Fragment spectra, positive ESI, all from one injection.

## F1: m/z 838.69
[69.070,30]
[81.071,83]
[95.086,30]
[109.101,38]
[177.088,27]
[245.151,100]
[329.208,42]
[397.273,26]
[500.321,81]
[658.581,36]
By mass alone: 109.101 C8H13+, 95.086 C7H11+, 69.070 C5H9+. No confident formula. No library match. RT = 642 s

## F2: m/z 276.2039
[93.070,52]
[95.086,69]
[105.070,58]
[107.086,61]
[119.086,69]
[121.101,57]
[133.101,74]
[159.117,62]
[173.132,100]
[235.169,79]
Tentative composition C18H27O2+. The selected precursor is its M+1 isotope peak. Estimated probability 0.88. RT = 264 s

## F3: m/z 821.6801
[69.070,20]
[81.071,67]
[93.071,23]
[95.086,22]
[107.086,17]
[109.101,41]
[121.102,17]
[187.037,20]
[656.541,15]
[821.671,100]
By mass alone: 109.101 C8H13+, 107.086 C8H11+, 95.086 C7H11+, 93.071 C7H9+, 81.071 C6H9+, 69.070 C5H9+. No confident formula. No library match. RT = 632 s

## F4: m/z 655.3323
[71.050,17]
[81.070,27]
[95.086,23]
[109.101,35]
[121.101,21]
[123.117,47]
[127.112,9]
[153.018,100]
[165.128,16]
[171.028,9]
By mass alone: 165.128 C11H17O+, 127.112 C8H15O+, 123.117 C9H15+, 109.101 C8H13+, 95.086 C7H11+, 81.070 C6H9+, 71.050 C4H7O+. No confident formula. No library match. RT = 204 s

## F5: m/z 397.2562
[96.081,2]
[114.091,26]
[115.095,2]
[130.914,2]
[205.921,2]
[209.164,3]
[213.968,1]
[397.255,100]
By mass alone: 114.091 C6H12NO+, 96.081 C6H10N+. No confident formula. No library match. RT = 185 s

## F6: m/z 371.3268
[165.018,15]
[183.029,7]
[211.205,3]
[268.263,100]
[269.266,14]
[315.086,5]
By mass alone: 165.018 C8H5O4+. No confident formula. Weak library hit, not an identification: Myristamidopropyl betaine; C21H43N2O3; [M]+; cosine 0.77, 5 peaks. RT = 303 s

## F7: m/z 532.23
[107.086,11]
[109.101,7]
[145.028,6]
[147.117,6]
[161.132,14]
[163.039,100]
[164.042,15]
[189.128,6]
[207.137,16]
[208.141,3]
By mass alone: 161.132 C12H17+, 147.117 C11H15+, 109.101 C8H13+, 107.086 C8H11+. No confident formula. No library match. RT = 200 s

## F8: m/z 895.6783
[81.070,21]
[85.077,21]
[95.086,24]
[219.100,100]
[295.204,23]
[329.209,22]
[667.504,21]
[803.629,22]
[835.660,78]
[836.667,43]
By mass alone: 95.086 C7H11+, 85.077 C4H9N2+, 81.070 C6H9+. No confident formula. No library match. RT = 632 s

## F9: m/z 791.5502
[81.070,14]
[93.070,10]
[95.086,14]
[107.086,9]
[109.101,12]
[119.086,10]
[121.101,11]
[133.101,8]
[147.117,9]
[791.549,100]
By mass alone: 147.117 C11H15+, 119.086 C9H11+, 109.101 C8H13+, 107.086 C8H11+, 95.086 C7H11+, 93.070 C7H9+, 81.070 C6H9+. No confident formula. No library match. RT = 498 s

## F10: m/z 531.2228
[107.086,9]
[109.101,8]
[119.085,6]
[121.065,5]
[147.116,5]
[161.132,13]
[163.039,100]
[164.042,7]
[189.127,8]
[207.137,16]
By mass alone: 161.132 C12H17+, 121.065 C8H9O+, 119.085 C9H11+, 109.101 C8H13+, 107.086 C8H11+. No confident formula. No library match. RT = 199 s

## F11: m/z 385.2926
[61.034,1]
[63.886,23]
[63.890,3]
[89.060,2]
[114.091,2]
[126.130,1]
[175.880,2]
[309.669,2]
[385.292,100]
By mass alone: 114.091 C6H12NO+, 89.060 C4H9O2+. No confident formula. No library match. RT = 181 s

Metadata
Species: Euphorbiaceae
MS platform: Q-Exactive Plus
Preparation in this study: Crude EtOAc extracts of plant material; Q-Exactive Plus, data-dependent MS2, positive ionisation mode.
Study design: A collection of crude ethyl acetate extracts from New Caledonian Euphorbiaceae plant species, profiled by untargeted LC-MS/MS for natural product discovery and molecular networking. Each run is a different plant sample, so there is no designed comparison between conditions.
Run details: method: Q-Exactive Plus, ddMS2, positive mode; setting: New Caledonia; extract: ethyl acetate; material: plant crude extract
Study: New Caledonian Euphorbiaceae part1
